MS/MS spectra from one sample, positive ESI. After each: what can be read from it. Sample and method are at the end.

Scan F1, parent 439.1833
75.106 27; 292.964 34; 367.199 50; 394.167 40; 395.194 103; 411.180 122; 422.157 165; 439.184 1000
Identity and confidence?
Precursor loses NH3 to 422.157, CO2 to 395.194. It comes off at 5.3 min.

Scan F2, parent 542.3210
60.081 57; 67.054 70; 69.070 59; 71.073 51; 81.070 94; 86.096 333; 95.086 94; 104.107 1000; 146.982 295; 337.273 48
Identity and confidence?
Fragments: 146.982 C2H5NaO4P+, 104.107 C5H14NO+, 86.096 C5H12N+, 81.070 C6H9+. Tentative composition C26H50NNaO7P+. Class: Glycerophospholipids. It comes off at 6.0 min.

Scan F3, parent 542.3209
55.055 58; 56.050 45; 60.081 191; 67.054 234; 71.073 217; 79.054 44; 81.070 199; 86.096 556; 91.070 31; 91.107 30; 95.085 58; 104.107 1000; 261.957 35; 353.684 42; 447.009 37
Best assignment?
C26H50NNaO7P+; most likely C26H50NO7P as [M+Na]+. No structure assigned. Class: Glycerophospholipids. It comes off at 6.0 min.

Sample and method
Preparation in this study: LC-accurate mass MS/MS in positive ESI mode with a PFP column; mixtures of compound standards.
Sample: method: positive ESI, PFP column; run type: standard; material: mixture of reference compounds (metabolites and exposome chemicals)
Dataset: 2022 CASMI Contest - Raw Data
Keywords: CASMI Metabolomics
Accession: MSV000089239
